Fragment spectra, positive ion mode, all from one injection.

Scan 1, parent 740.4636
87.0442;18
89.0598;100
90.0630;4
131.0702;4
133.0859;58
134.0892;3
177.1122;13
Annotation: [M+NH4]+ of C32H66O17, probably HO-PEG16-OH, OCCOCCOCCOCCOCCOCCOCCOCCOCCOCCOCCOCCOCCOCCOCCOCCO. Likely class: Organooxygen compounds. RT = 2.2 min.
Possible structures for C32H66O17 [M+NH4]+ (probability): 84% HO-PEG16-OH, OCCOCCOCCOCCOCCOCCOCCOCCOCCOCCOCCOCCOCCOCCOCCOCCO; 16% none of these

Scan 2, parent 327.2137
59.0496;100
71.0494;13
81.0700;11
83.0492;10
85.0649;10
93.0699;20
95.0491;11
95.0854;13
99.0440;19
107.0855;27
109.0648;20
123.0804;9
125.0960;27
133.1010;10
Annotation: Likely formula C18H30O5 ([M+H]+, ion C18H31O5+). RT = 2.5 min

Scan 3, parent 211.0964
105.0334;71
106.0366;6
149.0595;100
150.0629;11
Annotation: Main product ions: 149.0595 C9H9O2+, 105.0334 C7H5O+. [M+H]+ of C11H14O4; a weak lead is 2-(2-Hydroxyethoxy)ethyl benzoate, O=C(OCCOCCO)c1ccccc1 or something close to it. Likely class: Benzene and substituted derivatives. RT = 2.4 min.
Possible structures for C11H14O4 [M+H]+ (probability): 22% 2-(2-Hydroxyethoxy)ethyl benzoate, O=C(OCCOCCO)c1ccccc1; 78% none of these

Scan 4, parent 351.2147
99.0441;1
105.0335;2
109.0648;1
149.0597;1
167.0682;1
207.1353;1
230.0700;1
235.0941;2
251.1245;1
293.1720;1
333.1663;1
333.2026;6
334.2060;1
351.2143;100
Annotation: Likely formula C18H32O5 ([M+Na]+, ion C18H32NaO5+). RT = 2.4 min

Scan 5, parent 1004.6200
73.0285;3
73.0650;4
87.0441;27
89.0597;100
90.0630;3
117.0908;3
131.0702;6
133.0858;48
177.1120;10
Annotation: Fragment formulas: 177.1120 C8H17O4+, 133.0858 C6H13O3+, 131.0702 C6H11O3+, 89.0597 C4H9O2+, 87.0441 C4H7O2+. [M+NH4]+ of C44H90O23, probably OCCOCCOCCOCCOCCOCCOCCOCCOCCOCCOCCOCCOCCOCCOCCOCCOCCOCCOCCOCCOCCOCCO. Likely class: Organooxygen compounds. RT = 2.4 min.
Possible structures for C44H90O23 [M+NH4]+ (probability): 75% OCCOCCOCCOCCOCCOCCOCCOCCOCCOCCOCCOCCOCCOCCOCCOCCOCCOCCOCCOCCOCCOCCO; 25% none of these

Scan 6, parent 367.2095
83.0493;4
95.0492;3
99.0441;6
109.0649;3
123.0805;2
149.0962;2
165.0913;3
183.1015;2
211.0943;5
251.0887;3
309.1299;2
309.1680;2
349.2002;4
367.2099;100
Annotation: Likely formula C20H30O6 ([M+H]+, ion C20H31O6+). A better scan would help confirm this. RT = 2.3 min

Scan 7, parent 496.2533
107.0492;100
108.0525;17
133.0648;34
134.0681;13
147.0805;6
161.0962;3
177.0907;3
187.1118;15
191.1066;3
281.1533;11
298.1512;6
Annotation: Fragment formulas: 298.1512 C11H24NO8+, 187.1118 C13H15O+, 133.0648 C9H9O+, 107.0492 C7H7O+. [M+NH4]+ of C25H34O9; a weak lead is OCC1OC(OC(CCc2ccc(O)cc2)CC(O)CCc2ccc(O)cc2)C(O)C(O)C1O or something close to it. RT = 2.3 min.
Possible structures for C25H34O9 [M+NH4]+ (probability): 51% OCC1OC(OC(CCc2ccc(O)cc2)CC(O)CCc2ccc(O)cc2)C(O)C(O)C1O; 6% OCC1OC(OC(CCc2ccc(O)cc2)C(O)CCCc2ccc(O)cc2)C(O)C(O)C1O; 43% none of these

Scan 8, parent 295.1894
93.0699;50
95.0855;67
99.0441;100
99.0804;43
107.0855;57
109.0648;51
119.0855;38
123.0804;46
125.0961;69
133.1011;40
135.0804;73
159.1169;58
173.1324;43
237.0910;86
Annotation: Fragments: 135.0804 C9H11O+, 125.0961 C8H13O+, 99.0441 C5H7O2+. Likely formula C17H26O4 ([M+H]+, ion C17H27O4+). RT = 2.4 min

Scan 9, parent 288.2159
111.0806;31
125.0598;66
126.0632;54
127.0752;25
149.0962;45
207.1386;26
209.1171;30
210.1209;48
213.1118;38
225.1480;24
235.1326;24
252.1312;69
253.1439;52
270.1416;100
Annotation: Tentative composition C15H30NO4+. A better scan would help confirm this. RT = 2.3 min

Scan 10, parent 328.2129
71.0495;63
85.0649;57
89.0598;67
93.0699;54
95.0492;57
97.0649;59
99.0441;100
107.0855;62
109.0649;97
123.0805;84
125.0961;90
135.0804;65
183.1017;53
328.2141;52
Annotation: Fragments: 125.0961 C8H13O+, 109.0649 C7H9O+, 99.0441 C5H7O2+. Likely formula C17H26O5 ([M+NH4]+, ion C17H30NO5+). RT = 2.3 min

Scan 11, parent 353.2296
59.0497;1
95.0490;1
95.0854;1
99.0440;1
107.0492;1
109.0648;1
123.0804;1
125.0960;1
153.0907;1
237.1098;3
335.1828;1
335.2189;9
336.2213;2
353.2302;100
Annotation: Assigned ions: 335.2189 C18H32NaO4+, 237.1098 C11H18NaO4+, 123.0804 C8H11O+, 109.0648 C7H9O+, 99.0440 C5H7O2+, 59.0497 C3H7O+. Likely formula C18H34O5 ([M+Na]+, ion C18H34NaO5+). RT = 2.4 min

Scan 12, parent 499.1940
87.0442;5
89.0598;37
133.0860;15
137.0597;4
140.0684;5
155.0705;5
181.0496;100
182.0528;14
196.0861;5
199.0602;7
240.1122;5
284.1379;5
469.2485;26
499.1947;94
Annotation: Likely formula C25H32O9 ([M+Na]+, ion C25H32NaO9+). Another ion of the same compound would help confirm this. RT = 2.4 min

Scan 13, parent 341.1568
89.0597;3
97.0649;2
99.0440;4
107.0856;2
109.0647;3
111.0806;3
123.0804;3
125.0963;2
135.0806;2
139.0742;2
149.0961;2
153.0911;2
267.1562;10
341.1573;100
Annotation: Tentative composition C15H26NaO7+. Another ion of the same compound would help confirm this. RT = 2.3 min

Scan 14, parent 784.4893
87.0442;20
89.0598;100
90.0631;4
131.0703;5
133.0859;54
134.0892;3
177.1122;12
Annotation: Peaks explained: 177.1122 C8H17O4+, 133.0859 C6H13O3+, 131.0703 C6H11O3+, 89.0598 C4H9O2+, 87.0442 C4H7O2+. [M+NH4]+ of C34H70O18, probably HO-PEG17-OH, OCCOCCOCCOCCOCCOCCOCCOCCOCCOCCOCCOCCOCCOCCOCCOCCOCCO. Likely class: Organooxygen compounds. RT = 2.3 min.
Possible structures for C34H70O18 [M+NH4]+ (probability): 87% HO-PEG17-OH, OCCOCCOCCOCCOCCOCCOCCOCCOCCOCCOCCOCCOCCOCCOCCOCCOCCO; 13% none of these

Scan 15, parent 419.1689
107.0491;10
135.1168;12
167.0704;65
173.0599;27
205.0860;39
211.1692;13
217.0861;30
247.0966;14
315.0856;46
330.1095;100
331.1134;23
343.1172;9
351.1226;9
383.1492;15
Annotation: Main product ions: 315.0856 C17H15O6+, 167.0704 C9H11O3+. [M+H]+ of C22H26O8; best candidate, uncertain: syringaresinol, COc1cc(C2OCC3C(c4cc(OC)c(O)c(OC)c4)OCC23)cc(OC)c1O. RT = 2.2 min.
Possible structures for C22H26O8 [M+H]+ (probability): 66% syringaresinol, COc1cc(C2OCC3C(c4cc(OC)c(O)c(OC)c4)OCC23)cc(OC)c1O; 34% none of these

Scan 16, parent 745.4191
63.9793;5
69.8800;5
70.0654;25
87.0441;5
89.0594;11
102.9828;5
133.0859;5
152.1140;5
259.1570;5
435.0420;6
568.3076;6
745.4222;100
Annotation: Fragments with one fitting formula: 89.0594 C4H9O2+, 87.0441 C4H7O2+, 70.0654 C4H8N+. RT = 2.3 min

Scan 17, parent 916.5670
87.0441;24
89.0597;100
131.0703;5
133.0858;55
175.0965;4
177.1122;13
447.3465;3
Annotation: Fragments: 133.0858 C6H13O3+, 89.0597 C4H9O2+. [M+NH4]+ of C40H82O21, probably OCCOCCOCCOCCOCCOCCOCCOCCOCCOCCOCCOCCOCCOCCOCCOCCOCCOCCOCCOCCO. Likely class: Organooxygen compounds. RT = 2.4 min.
Possible structures for C40H82O21 [M+NH4]+ (probability): 77% OCCOCCOCCOCCOCCOCCOCCOCCOCCOCCOCCOCCOCCOCCOCCOCCOCCOCCOCCOCCO; 23% none of these

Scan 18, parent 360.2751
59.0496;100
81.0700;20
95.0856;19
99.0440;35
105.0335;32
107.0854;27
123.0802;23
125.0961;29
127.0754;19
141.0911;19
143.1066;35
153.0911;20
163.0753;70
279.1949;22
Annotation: Assigned ions: 163.0753 C10H11O2+, 59.0496 C3H7O+. Likely formula C19H34O5 ([M+NH4]+, ion C19H38NO5+). RT = 2.4 min

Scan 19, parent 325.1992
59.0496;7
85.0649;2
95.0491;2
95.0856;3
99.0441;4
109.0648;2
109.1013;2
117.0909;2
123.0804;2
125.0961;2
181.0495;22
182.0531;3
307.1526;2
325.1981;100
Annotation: Candidate ion formulas, none certain: C18H29O5+ 0.72. Under C18H29O5+: peaks explained: 181.0495 C9H9O4+, 59.0496 C3H7O+. RT = 2.4 min

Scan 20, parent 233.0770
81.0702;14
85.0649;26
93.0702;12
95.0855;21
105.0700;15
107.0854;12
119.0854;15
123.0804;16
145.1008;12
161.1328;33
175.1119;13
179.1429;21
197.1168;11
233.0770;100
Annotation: Tentative composition C11H14NaO4+. Another ion of the same compound would help confirm this. RT = 2.3 min

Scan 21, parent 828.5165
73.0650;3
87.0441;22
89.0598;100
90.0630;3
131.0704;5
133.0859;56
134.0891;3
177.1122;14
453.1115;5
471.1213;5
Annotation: [M+NH4]+ of C36H74O19, probably OCCOCCOCCOCCOCCOCCOCCOCCOCCOCCOCCOCCOCCOCCOCCOCCOCCOCCO. Likely class: Organooxygen compounds. RT = 2.3 min.
Possible structures for C36H74O19 [M+NH4]+ (probability): 70% OCCOCCOCCOCCOCCOCCOCCOCCOCCOCCOCCOCCOCCOCCOCCOCCOCCOCCO; 30% none of these

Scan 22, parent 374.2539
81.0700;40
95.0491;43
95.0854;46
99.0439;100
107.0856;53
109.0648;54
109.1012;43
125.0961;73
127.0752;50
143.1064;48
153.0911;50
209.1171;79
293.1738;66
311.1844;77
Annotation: Assigned ions: 311.1844 C17H27O5+, 293.1738 C17H25O4+, 125.0961 C8H13O+, 99.0439 C5H7O2+. Likely formula C19H32O6 ([M+NH4]+, ion C19H36NO6+). RT = 2.4 min

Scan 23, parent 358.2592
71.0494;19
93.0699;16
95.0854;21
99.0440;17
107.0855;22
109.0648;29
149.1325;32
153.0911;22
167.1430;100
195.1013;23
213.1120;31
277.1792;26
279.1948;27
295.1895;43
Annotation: Assigned ions: 295.1895 C17H27O4+, 279.1948 C17H27O3+, 213.1120 C11H17O4+, 167.1430 C11H19O+, 149.1325 C11H17+, 109.0648 C7H9O+. Likely formula C19H32O5 ([M+NH4]+, ion C19H36NO5+). RT = 2.5 min

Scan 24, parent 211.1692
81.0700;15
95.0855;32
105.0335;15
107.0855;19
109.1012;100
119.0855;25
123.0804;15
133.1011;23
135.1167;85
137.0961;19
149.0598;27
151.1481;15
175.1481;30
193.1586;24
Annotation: Fragment formulas: 175.1481 C13H19+, 135.1167 C10H15+, 109.1012 C8H13+, 95.0855 C7H11+. Likely formula C13H22O2 ([M+H]+, ion C13H23O2+). RT = 2.3 min

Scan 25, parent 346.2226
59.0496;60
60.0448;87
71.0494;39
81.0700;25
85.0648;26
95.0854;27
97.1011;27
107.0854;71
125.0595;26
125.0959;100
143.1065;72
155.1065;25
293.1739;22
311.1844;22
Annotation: Assigned ions: 143.1065 C8H15O2+, 125.0959 C8H13O+. Tentative composition C17H32NO6+. RT = 2.5 min

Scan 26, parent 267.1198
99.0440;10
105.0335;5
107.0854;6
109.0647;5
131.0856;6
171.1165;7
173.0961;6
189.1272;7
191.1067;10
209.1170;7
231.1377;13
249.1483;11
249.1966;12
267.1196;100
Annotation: Main product ions: 191.1067 C12H15O2+, 99.0440 C5H7O2+. Tentative composition C12H20NaO5+. RT = 2.5 min

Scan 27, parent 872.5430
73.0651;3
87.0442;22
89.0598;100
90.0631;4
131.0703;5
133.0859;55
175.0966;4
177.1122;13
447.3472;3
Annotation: Fragments: 177.1122 C8H17O4+, 133.0859 C6H13O3+, 131.0703 C6H11O3+, 89.0598 C4H9O2+, 87.0442 C4H7O2+. [M+NH4]+ of C38H78O20, probably OCCOCCOCCOCCOCCOCCOCCOCCOCCOCCOCCOCCOCCOCCOCCOCCOCCOCCOCCO. Likely class: Organooxygen compounds. RT = 2.3 min.
Possible structures for C38H78O20 [M+NH4]+ (probability): 73% OCCOCCOCCOCCOCCOCCOCCOCCOCCOCCOCCOCCOCCOCCOCCOCCOCCOCCOCCO; 27% none of these

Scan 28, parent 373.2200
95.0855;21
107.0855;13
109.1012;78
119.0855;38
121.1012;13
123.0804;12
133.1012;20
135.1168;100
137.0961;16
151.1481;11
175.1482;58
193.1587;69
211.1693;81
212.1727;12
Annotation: Peaks explained: 211.1693 C13H23O2+, 193.1587 C13H21O+, 175.1482 C13H19+, 135.1168 C10H15+, 119.0855 C9H11+, 109.1012 C8H13+. Likely formula C19H32O7 ([M+H]+, ion C19H33O7+). Likely class: Fatty Acyls. RT = 2.3 min.
Possible structures for C19H32O7 [M+H]+ (probability): 12% CC1=CC(=O)CC(C)(C)C1CCC(C)OC1OC(CO)C(O)C(O)C1O; 88% none of these

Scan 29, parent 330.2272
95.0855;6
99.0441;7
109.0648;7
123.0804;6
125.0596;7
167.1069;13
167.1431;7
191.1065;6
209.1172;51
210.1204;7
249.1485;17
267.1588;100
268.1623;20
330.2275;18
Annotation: Fragment formulas: 267.1588 C15H23O4+, 249.1485 C15H21O3+, 167.1069 C10H15O2+, 109.0648 C7H9O+. Likely formula C17H28O5 ([M+NH4]+, ion C17H32NO5+). RT = 2.3 min.
Possible structures for C17H28O5 [M+NH4]+ (probability): 23% Arteether, CCOC1OC2OC3(C)CCC4C(C)CCC(C1C)C24OO3; 77% none of these

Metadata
Species: Homo sapiens
MS platform: Q Exactive
Run details: method: C18 reverse phase, positive ESI, Q Exactive; material: oral cavity swab; extract: ethanol-water (9:1); time: day 7
